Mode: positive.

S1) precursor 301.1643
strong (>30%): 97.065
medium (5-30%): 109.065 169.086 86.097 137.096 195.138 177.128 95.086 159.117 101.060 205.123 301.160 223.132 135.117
By mass alone: 109.065 C7H9O+, 101.060 C5H9O2+, 97.065 C6H9O+, 95.086 C7H11+, 86.097 C5H12N+. Often a marker: 86.097 (leucine or isoleucine immonium); isomers are possible. No confident formula. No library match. Elutes at 4.2 min.

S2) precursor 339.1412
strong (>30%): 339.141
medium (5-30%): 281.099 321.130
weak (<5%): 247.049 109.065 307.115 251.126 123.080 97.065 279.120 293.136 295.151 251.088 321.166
Neutral losses: CH4O to 307.115, CO2 to 295.151, CH2O2 to 293.136, C2H4O2 to 279.120. Main product ions: 307.115 C14H20NaO6+, 281.099 C12H18NaO6+, 109.065 C7H9O+. Likely formula C15H24O7 ([M+Na]+, ion C15H24NaO7+). Elutes at 4.4 min.

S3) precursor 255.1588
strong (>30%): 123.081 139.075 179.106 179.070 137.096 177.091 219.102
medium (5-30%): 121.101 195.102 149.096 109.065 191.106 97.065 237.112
The ion is C14H23O4+. This scan alone may not settle the call. Elutes at 4.3 min.

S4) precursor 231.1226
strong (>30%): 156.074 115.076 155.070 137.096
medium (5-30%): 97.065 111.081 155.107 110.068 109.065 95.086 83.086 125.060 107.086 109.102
Likely formula C11H18O5 ([M+H]+, ion C11H19O5+). Elutes at 4.1 min.

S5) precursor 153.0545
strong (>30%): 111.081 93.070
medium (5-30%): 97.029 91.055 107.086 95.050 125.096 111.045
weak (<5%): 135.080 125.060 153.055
The ion is C8H9O3+. Some main peaks are unassigned, so the spectrum may be mixed. Elutes at 4.3 min.

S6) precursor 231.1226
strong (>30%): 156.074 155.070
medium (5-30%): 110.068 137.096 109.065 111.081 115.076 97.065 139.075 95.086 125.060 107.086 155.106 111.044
Fragment formulas: 155.070 C8H11O3+, 139.075 C8H11O2+, 115.076 C6H11O2+, 111.081 C7H11O+, 109.065 C7H9O+, 97.065 C6H9O+. Likely formula C11H18O5 ([M+H]+, ion C11H19O5+). Elutes at 4.2 min.

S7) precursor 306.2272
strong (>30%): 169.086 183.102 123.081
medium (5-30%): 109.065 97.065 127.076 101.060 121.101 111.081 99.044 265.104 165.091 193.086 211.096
Ion formula probably C15H32NO5+. The call may need more than this one scan. Elutes at 4.1 min.

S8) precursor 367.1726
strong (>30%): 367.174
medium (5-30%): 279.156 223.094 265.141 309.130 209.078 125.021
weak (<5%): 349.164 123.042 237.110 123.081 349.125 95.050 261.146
Neutral losses: H2O to 349.164. Main product ions: 265.141 C13H22NaO4+, 223.094 C10H16NaO4+, 209.078 C9H14NaO4+. Likely formula C17H28O7 ([M+Na]+, ion C17H28NaO7+). Elutes at 4.2 min.

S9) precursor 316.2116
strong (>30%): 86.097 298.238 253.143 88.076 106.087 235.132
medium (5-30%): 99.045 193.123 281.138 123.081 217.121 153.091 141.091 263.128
Fragments: 253.143 C14H21O4+, 99.045 C5H7O2+. Ion formula probably C16H30NO5+. Elutes at 4.2 min.

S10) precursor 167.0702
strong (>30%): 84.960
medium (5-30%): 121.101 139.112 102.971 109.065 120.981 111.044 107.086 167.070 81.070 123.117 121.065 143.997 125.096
Fragments: 111.044 C6H7O2+, 109.065 C7H9O+. Likely formula C9H10O3 ([M+H]+, ion C9H11O3+). Some main peaks are unassigned, so the spectrum may be mixed. Elutes at 4.1 min.

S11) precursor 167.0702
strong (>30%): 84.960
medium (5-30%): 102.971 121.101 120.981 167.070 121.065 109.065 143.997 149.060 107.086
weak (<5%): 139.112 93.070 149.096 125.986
Neutral losses: CH2O2 to 121.065. Fragment formulas: 149.060 C9H9O2+, 121.065 C8H9O+, 109.065 C7H9O+. Likely formula C9H10O3 ([M+H]+, ion C9H11O3+). Some main peaks are unassigned, so the spectrum may be mixed. Elutes at 4.0 min.

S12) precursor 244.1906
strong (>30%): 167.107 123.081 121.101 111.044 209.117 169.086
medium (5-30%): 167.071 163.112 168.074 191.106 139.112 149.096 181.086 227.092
Fragments: 167.107 C10H15O2+, 163.112 C11H15O+, 139.112 C9H15O+, 111.044 C6H7O2+. Likely formula C13H22O3 ([M+NH4]+, ion C13H26NO3+). Elutes at 4.1 min.

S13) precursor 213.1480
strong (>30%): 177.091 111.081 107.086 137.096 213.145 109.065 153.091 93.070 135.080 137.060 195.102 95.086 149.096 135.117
By mass alone: 111.081 C7H11O+, 109.065 C7H9O+, 107.086 C8H11+, 95.086 C7H11+, 93.070 C7H9+. No confident formula. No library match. Elutes at 4.4 min.

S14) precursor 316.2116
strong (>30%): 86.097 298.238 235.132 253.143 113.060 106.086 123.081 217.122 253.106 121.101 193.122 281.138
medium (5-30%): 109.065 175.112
Fragments: 217.122 C14H17O2+, 113.060 C6H9O2+. Ion formula probably C16H30NO5+. Elutes at 4.1 min.

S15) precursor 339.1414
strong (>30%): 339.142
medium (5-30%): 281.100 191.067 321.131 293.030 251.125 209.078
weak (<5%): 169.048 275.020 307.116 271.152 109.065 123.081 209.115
Neutral losses: H2O to 321.131, CH4O to 307.116. Fragments: 321.131 C15H22NaO6+, 281.100 C12H18NaO6+, 251.125 C12H20NaO4+. Ion formula probably C15H24NaO7+. Elutes at 4.0 min.

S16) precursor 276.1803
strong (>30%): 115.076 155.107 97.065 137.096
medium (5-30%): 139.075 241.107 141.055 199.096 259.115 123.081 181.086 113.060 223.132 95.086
Peaks explained: 155.107 C9H15O2+, 115.076 C6H11O2+, 97.065 C6H9O+. Likely formula C13H22O5 ([M+NH4]+, ion C13H26NO5+). Elutes at 4.0 min.

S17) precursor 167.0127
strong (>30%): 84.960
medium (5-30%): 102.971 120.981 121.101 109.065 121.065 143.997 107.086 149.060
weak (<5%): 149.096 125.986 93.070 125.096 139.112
Likely inorganic or metal-containing ion. Elutes at 3.9 min.

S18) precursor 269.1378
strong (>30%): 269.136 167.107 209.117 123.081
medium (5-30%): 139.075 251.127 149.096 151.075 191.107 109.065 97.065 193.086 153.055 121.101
Neutral losses: H2O to 251.127, C2H4O2 to 209.117. By mass alone: 109.065 C7H9O+, 97.065 C6H9O+. No confident formula. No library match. Elutes at 4.5 min.

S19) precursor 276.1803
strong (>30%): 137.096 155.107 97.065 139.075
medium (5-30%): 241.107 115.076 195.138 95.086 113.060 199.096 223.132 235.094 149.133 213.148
Assigned ions: 155.107 C9H15O2+, 139.075 C8H11O2+, 97.065 C6H9O+. Likely formula C13H22O5 ([M+NH4]+, ion C13H26NO5+). Elutes at 4.1 min.

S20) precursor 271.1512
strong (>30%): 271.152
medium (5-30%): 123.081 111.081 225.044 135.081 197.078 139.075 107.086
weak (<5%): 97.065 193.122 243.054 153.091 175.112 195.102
By mass alone: 107.086 C8H11+. No confident formula. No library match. Elutes at 4.0 min.

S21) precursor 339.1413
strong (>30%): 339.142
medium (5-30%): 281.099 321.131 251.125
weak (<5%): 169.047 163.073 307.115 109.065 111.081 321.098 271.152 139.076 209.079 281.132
Neutral losses: H2O to 321.131, CH4O to 307.115. By mass alone: 109.065 C7H9O+. Candidate ion formulas, none certain: C15H24NaO7+ (87% of fragment height). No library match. Elutes at 4.1 min.

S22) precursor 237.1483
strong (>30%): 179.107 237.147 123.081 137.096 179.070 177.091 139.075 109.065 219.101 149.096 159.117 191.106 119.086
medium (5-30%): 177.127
Neutral losses: C2H6O to 191.106, C2H4O2 to 177.127. The ion is C14H21O3+. This scan alone may not settle the call. Elutes at 4.4 min.

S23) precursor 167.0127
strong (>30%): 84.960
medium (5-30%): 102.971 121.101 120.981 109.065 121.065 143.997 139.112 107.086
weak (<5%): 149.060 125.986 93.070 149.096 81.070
Likely inorganic or metal-containing ion. This scan alone may not settle the call. Elutes at 4.0 min.

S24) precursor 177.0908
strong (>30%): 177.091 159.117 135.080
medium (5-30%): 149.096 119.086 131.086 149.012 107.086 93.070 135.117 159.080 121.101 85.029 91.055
Neutral losses: H2O to 159.080, CO to 149.096, CH2O2 to 131.086. Fragment formulas: 149.096 C10H13O+, 119.086 C9H11+. The ion is C11H13O2+. Elutes at 4.2 min.

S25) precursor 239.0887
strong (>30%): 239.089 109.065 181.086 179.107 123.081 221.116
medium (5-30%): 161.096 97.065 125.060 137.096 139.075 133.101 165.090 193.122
Peaks explained: 181.086 C10H13O3+, 109.065 C7H9O+. Likely formula C10H16O5 ([M+Na]+, ion C10H16NaO5+). Elutes at 4.1 min.

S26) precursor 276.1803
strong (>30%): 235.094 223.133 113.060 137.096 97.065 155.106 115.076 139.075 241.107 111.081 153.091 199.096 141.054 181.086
Main product ions: 223.133 C13H19O3+, 113.060 C6H9O2+, 97.065 C6H9O+. Likely formula C13H22O5 ([M+NH4]+, ion C13H26NO5+). Elutes at 4.2 min.

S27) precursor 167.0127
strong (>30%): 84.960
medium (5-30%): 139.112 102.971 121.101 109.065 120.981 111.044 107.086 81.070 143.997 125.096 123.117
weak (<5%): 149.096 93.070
Likely inorganic or metal-containing ion. This scan alone may not settle the call. Elutes at 4.1 min.

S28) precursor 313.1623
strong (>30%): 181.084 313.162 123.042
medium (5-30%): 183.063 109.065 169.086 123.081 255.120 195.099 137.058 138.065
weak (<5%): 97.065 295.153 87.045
Fragments: 183.063 C7H12NaO4+, 181.084 C8H14NaO3+, 123.042 C5H8NaO2+, 109.065 C7H9O+. Likely formula C14H26O6 ([M+Na]+, ion C14H26NaO6+). Elutes at 4.2 min.

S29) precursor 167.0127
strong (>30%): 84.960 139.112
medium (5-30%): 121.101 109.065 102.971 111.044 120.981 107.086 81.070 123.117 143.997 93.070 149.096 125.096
Reads as calcium adduct ion (CaC5H7N2O2+). Elutes at 4.2 min.

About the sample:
Acquired on: Q Exactive
Sample: method: IODA acquisition, positive mode; run type: blank
Dataset: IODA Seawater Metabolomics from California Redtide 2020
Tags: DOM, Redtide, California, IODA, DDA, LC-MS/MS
